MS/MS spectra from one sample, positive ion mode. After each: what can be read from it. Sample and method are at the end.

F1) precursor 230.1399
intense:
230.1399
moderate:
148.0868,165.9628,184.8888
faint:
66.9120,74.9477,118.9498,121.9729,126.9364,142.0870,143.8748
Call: Tentative composition C12H16N5+. Another ion of the same compound would help confirm this. Elutes at 7.6 min.

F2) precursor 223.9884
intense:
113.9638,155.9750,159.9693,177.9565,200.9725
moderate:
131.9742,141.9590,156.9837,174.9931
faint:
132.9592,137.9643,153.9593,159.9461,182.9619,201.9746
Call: Reads as inorganic or metal-containing ion. Elutes at 7.7 min.

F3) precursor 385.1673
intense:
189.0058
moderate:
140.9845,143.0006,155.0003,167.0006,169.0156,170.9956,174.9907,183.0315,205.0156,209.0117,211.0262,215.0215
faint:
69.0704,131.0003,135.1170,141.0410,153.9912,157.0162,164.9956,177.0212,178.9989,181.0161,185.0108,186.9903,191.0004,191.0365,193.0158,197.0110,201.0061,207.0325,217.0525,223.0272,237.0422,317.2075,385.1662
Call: Probably not a sample metabolite as such: nickel adduct ion, NiC14H35N2O4S+. Elutes at 7.7 min.

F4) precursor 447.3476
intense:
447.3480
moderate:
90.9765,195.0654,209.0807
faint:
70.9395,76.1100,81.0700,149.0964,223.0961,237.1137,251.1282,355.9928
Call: Tentative composition C28H47O4+. This scan alone may not settle the call. Elutes at 7.7 min.
Fragment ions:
- 81.0700: C6H9+
- 149.0964: C10H13O+
- 195.0654: C10H11O4+
- 209.0807: C11H13O4+
- 223.0961: C12H15O4+
- 251.1282: C14H19O4+ (loss of C14H28)
- 447.3480: C28H47O4+ precursor

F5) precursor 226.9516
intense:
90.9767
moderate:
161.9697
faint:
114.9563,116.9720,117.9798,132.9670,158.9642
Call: Reads as inorganic or metal-containing ion. Elutes at 7.8 min.

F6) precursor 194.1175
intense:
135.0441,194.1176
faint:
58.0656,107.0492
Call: Tentatively (4-carboxyphenyl)methyl-trimethylazanium, C[N+](C)(C)Cc1ccc(C(=O)O)cc1 (C11H16NO2, [M]+). Elutes at 7.8 min.
Candidates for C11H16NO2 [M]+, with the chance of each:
- (4-carboxyphenyl)methyl-trimethylazanium, C[N+](C)(C)Cc1ccc(C(=O)O)cc1, p=0.58
- (3-carboxyphenyl)methyl-trimethylazanium, C[N+](C)(C)Cc1cccc(C(=O)O)c1, p=0.06
- not listed, p=0.36
Fragment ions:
- 58.0656: C3H8N+ (loss of C8H8O2)
- 107.0492: C7H7O+ (loss of C4H9NO)
- 135.0441: C8H7O2+ (loss of C3H9N)
- 194.1176: C11H16NO2+ precursor

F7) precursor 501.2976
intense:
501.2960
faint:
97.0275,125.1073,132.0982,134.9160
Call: Tentative composition C29H37N6O2+. Elutes at 7.8 min.
Candidates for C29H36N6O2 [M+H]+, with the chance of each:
- Laprafylline, CC(C)Cn1c(=O)n(C)c(=O)c2[nH]c(CCN3CCN(C(c4ccccc4)c4ccccc4)CC3)nc21, p=0.11
- not listed, p=0.89
Fragment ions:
- 125.1073: C7H13N2+
- 501.2960: C29H37N6O2+ precursor

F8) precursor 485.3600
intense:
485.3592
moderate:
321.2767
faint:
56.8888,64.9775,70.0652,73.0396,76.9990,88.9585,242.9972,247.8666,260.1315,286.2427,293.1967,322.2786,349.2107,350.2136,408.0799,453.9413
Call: By mass alone: 73.0396 C2H5N2O+, 70.0652 C4H8N+. No formula scored well. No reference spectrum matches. Elutes at 7.8 min.

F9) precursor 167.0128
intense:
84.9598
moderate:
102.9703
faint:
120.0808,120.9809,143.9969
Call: Reads as inorganic or metal-containing ion. Elutes at 7.8 min.

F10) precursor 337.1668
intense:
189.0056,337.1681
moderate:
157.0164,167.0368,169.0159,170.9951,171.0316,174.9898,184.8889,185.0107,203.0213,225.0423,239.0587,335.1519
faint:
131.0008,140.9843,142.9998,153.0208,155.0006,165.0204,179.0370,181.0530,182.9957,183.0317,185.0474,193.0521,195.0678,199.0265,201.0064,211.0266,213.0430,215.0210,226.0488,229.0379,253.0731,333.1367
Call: Reads as metal adduct ion. Elutes at 7.9 min.

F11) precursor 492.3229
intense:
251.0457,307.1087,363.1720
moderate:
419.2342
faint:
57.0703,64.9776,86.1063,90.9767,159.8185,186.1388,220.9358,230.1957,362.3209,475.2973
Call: Tentatively bis(2,4-ditert-butylphenyl) hydrogen phosphate, CC(C)(C)c1ccc(OP(=O)(O)Oc2ccc(C(C)(C)C)cc2C(C)(C)C)c(C(C)(C)C)c1 (C28H43O4P, [M+NH4]+). Likely class: Organic phosphoric acids and derivatives. Elutes at 7.9 min.
Candidates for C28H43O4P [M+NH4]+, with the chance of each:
- bis(2,4-ditert-butylphenyl) hydrogen phosphate, CC(C)(C)c1ccc(OP(=O)(O)Oc2ccc(C(C)(C)C)cc2C(C)(C)C)c(C(C)(C)C)c1, p=0.63
- bis(2,6-ditert-butylphenyl) hydrogen phosphate, CC(C)(C)c1cccc(C(C)(C)C)c1OP(=O)(O)Oc1c(C(C)(C)C)cccc1C(C)(C)C, p=0.04
- bis(3,5-ditert-butylphenyl) hydrogen phosphate, CC(C)(C)c1cc(OP(=O)(O)Oc2cc(C(C)(C)C)cc(C(C)(C)C)c2)cc(C(C)(C)C)c1, p=0.03
- not listed, p=0.30
Fragment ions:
- 57.0703: C4H9+
- 307.1087: C16H20O4P+ (loss of C12H27N)
- 363.1720: C20H28O4P+ (loss of C8H19N)
- 419.2342: C24H36O4P+ (loss of C4H11N)
- 475.2973: C28H44O4P+ (loss of NH3)

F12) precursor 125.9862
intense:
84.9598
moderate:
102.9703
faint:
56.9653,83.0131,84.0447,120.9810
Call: Probably not a sample metabolite as such: calcium adduct ion, CaC3H4NO2+. Elutes at 7.9 min.

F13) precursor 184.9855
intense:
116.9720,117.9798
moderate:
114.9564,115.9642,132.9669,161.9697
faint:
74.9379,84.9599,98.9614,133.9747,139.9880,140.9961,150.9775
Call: Reads as inorganic or metal-containing ion. Elutes at 7.9 min.

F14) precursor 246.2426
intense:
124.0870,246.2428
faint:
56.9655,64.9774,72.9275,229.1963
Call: Tentative composition C14H32NO2+. Elutes at 7.9 min.

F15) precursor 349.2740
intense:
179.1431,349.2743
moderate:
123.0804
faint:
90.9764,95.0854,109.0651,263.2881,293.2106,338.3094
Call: [M+H]+ of C22H36O3; a weak lead is 12,15-Epoxy-13,14-dimethyleicosa-10,12,14-trienoic acid, CCCCCc1oc(C=CCCCCCCCCC(=O)O)c(C)c1C or something close to it. Elutes at 7.9 min.
Candidates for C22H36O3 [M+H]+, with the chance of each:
- 12,15-Epoxy-13,14-dimethyleicosa-10,12,14-trienoic acid, CCCCCc1oc(C=CCCCCCCCCC(=O)O)c(C)c1C, p=0.31
- 10-(4-octylfuran-3-yl)dec-8-enoic acid, CCCCCCCCc1cocc1CC=CCCCCCCC(=O)O, p=0.04
- not listed, p=0.65
Fragment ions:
- 95.0854: C7H11+
- 109.0651: C7H9O+
- 123.0804: C8H11O+
- 179.1431: C12H19O+ (loss of C10H18O2)
- 293.2106: C18H29O3+ (loss of C4H8)
- 349.2743: C22H37O3+ precursor

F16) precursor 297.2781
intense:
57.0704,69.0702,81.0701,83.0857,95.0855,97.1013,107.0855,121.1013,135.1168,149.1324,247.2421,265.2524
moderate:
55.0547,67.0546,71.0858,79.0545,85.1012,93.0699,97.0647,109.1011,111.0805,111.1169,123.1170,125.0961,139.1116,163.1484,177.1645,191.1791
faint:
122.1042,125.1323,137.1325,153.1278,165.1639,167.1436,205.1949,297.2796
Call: A weak lead: FA 18:1 methyl ester, C19H36O2, [M+H]+. Elutes at 7.9 min.
Fragment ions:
- 55.0547: C4H7+
- 57.0704: C4H9+
- 67.0546: C5H7+
- 69.0702: C5H9+
- 71.0858: C5H11+
- 79.0545: C6H7+
- 81.0701: C6H9+
- 83.0857: C6H11+
- 85.1012: C6H13+
- 93.0699: C7H9+
- 95.0855: C7H11+
- 97.0647: C6H9O+
- 97.1013: C7H13+
- 107.0855: C8H11+ (loss of C11H26O2)
- 109.1011: C8H13+ (loss of C11H24O2)
- 111.0805: C7H11O+ (loss of C12H26O)
- 111.1169: C8H15+ (loss of C11H22O2)
- 121.1013: C9H13+ (loss of C10H24O2)
- 123.1170: C9H15+ (loss of C10H22O2)
- 125.0961: C8H13O+ (loss of C11H24O)
- 125.1323: C9H17+ (loss of C10H20O2)
- 135.1168: C10H15+ (loss of C9H22O2)
- 137.1325: C10H17+ (loss of C9H20O2)
- 139.1116: C9H15O+ (loss of C10H22O)
- 149.1324: C11H17+ (loss of C8H20O2)
- 153.1278: C10H17O+ (loss of C9H20O)
- 163.1484: C12H19+ (loss of C7H18O2)
- 165.1639: C12H21+ (loss of C7H16O2)
- 167.1436: C11H19O+ (loss of C8H18O)
- 247.2421: C18H31+ (loss of CH6O2)
- 265.2524: C18H33O+ (loss of CH4O)
- 297.2796: C19H37O2+ precursor
